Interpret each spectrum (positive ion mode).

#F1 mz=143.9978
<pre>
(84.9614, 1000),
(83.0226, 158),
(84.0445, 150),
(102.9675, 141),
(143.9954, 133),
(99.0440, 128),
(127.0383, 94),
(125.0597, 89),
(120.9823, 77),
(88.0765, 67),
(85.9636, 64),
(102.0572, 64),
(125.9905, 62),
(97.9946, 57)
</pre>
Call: Unknown. RT = 1.5 min

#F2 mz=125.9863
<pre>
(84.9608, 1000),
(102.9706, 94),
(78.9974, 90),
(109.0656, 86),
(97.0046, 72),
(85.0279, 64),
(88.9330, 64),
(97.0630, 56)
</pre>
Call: Reads as inorganic or metal-containing ion. RT = 1.4 min

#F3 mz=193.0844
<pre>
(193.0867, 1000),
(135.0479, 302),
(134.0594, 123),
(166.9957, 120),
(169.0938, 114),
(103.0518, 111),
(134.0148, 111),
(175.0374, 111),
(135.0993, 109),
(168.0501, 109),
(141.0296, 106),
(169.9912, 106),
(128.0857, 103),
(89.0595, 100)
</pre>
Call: Small ions: 89.0595 C4H9O2+. RT = 2.7 min

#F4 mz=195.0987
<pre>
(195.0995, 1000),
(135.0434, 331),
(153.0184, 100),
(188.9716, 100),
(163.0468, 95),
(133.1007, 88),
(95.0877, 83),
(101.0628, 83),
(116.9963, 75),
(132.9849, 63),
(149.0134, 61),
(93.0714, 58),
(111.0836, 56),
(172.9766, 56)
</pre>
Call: Best ion formula, uncertain: C9H16NaO3+. This scan alone may not settle the call. RT = 2.0 min

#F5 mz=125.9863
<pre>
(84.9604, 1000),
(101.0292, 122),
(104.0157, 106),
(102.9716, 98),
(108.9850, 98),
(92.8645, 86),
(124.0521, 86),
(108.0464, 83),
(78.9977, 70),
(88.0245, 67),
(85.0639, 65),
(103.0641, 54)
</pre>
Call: Reads as inorganic or metal-containing ion. RT = 2.0 min

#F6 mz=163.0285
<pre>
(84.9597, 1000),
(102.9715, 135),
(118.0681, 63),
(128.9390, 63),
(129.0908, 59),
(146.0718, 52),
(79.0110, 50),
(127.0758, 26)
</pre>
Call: Reads as inorganic or metal-containing ion. This scan alone may not settle the call. RT = 1.5 min

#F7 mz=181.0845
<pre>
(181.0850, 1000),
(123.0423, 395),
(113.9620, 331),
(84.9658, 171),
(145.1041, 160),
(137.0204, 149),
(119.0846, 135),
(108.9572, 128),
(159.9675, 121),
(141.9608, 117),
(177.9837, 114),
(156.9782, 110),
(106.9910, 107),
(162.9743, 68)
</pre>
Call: Reads as inorganic or metal-containing ion. This scan alone may not settle the call. RT = 2.1 min

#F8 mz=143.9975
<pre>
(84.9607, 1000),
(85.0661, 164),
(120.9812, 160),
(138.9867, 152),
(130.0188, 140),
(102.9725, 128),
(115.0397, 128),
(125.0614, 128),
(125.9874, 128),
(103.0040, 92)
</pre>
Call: Reads as inorganic or metal-containing ion. RT = 2.1 min

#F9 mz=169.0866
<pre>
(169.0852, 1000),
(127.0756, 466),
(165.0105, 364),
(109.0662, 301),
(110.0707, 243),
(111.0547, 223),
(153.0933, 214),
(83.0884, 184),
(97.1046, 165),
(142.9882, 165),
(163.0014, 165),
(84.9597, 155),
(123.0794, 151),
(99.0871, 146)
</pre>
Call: Best ion formula, uncertain: C9H13O3+. May be an in-source fragment. RT = 2.4 min

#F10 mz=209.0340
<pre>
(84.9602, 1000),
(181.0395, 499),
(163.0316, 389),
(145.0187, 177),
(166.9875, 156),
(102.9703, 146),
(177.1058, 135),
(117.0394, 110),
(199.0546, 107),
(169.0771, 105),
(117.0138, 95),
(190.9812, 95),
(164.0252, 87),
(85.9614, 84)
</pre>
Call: Losses from the precursor: CO to 181.0395, C3H6 to 166.9875, CH2O2 + H2O to 145.0187. RT = 1.4 min

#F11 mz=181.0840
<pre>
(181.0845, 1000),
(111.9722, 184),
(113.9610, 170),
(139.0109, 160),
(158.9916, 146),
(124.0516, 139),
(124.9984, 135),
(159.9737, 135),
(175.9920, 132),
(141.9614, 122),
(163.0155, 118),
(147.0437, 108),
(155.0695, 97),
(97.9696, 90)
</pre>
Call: Reads as inorganic or metal-containing ion. This scan alone may not settle the call. RT = 2.1 min

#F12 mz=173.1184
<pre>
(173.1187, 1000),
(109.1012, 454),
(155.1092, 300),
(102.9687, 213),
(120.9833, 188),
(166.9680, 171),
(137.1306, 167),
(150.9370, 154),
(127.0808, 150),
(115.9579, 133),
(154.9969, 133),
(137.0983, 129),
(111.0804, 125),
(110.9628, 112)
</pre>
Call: Losses from the precursor: 2 H2O to 137.0983, CH2O2 + H2O to 109.1012. Small ions: 109.1012 C8H13+. RT = 1.6 min

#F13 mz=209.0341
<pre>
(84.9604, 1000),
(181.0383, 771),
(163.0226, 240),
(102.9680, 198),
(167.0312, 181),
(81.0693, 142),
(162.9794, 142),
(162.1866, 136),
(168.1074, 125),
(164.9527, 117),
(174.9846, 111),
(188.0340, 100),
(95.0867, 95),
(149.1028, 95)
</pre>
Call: Losses from the precursor: CO to 181.0383. Small ions: 81.0693 C6H9+. RT = 1.5 min

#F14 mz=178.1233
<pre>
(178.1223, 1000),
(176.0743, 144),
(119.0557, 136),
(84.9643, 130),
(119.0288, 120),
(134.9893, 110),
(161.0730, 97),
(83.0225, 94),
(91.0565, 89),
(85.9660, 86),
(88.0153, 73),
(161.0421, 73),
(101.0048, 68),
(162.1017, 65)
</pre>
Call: Best ion formula, uncertain: C11H16NO+. This scan alone may not settle the call. RT = 1.9 min

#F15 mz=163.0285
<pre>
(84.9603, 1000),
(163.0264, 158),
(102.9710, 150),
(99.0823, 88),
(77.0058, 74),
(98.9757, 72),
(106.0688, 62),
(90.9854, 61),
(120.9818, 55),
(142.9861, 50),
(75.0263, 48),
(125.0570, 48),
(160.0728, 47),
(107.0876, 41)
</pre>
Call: Reads as inorganic or metal-containing ion. RT = 1.5 min

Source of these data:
Mass spectrometer: maXis 4G
Sample metadata: run type: blank
Data set: Nobel twin study blood plasma
Accession: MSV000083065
